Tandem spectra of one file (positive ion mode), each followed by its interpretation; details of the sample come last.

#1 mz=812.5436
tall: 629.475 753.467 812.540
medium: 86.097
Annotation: Best ion formula, uncertain: C44H79NO10P+. The call may need more than this one scan. RT 9.4 min.

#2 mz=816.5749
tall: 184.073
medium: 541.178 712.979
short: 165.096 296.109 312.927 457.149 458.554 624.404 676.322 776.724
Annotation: Tentatively the lipid PC 36:3;O2 (C44H82NO10P, [M+H]+). (p = 0.69). RT 9.5 min.

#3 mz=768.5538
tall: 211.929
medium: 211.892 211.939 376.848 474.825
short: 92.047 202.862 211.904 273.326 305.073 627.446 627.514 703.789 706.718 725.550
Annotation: Best ion formula, uncertain: C43H79NO8P+. A better scan would help confirm this. Much of the strong signal is not assigned to this ion. RT 9.2 min.

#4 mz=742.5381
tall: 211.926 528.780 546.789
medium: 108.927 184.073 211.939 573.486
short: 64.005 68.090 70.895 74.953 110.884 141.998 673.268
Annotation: Best ion formula, uncertain: C41H77NO8P+. Much of the strong signal is not assigned to this ion. RT 8.9 min.

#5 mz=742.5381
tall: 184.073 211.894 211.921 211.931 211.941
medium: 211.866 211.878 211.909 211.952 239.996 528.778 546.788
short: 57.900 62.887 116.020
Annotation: Best ion formula, uncertain: C41H77NO8P+. Much of the strong signal is not assigned to this ion. RT 9.3 min.

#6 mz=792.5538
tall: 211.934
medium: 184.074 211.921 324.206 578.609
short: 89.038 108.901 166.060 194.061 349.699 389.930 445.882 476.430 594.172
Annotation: Best ion formula, uncertain: C45H79NO8P+. Much of the strong signal is not assigned to this ion. RT 8.8 min.

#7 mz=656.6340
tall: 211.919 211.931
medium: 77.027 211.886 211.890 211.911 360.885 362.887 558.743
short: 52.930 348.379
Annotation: Reads as inorganic or metal-containing ion. (p = 0.65). RT 9.1 min.

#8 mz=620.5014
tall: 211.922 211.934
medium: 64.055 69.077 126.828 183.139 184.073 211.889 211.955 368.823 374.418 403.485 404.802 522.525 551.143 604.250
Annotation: Best ion formula, uncertain: C34H71NO6P+. A better scan would help confirm this. Much of the strong signal is not assigned to this ion. RT 8.8 min.

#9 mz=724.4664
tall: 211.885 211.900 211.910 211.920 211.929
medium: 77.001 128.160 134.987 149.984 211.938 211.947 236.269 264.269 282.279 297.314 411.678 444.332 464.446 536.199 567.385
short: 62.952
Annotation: Best ion formula, uncertain: C36H70NO11S+. A better scan would help confirm this. Much of the strong signal is not assigned to this ion. RT 9.3 min.

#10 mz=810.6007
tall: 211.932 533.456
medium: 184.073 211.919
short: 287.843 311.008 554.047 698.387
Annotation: Ion formula C46H85NO8P+; adduct and structure open. Much of the strong signal is not assigned to this ion. RT 9.0 min.

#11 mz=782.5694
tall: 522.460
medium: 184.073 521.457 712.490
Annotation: Ion formula C44H81NO8P+; adduct and structure open. RT 9.4 min.

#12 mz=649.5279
tall: 184.073 312.326 [C20H42NO+] 338.341 [C22H44NO+]
medium: 303.305 [C22H39+] 321.315 [C22H41O+]
short: 97.102 [C7H13+]
Annotation: Likely formula C35H73N2O6P ([M+H]+, ion C35H74N2O6P+). (p = 0.88). RT 9.3 min.

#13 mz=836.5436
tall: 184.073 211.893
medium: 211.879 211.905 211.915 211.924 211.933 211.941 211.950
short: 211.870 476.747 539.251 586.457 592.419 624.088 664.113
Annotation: Best ion formula, uncertain: C46H79NO10P+. A better scan would help confirm this. Much of the strong signal is not assigned to this ion. RT 9.3 min.

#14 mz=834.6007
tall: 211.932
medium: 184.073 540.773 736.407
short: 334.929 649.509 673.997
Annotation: Best ion formula, uncertain: C48H85NO8P+. Much of the strong signal is not assigned to this ion. RT 8.9 min.

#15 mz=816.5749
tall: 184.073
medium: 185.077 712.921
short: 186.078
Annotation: Likely the lipid PS 38:2 (C44H82NO10P, [M+H]+). A better scan would help confirm this. (p = 0.89). RT 9.0 min.

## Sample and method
Species: Saccharomyces cerevisiae
MS platform: Q Exactive
This injection: method: LC-MS PRM, Q Exactive HF, C18 reverse phase; material: yeast lipid extract spiked with target lipid standards
Dataset: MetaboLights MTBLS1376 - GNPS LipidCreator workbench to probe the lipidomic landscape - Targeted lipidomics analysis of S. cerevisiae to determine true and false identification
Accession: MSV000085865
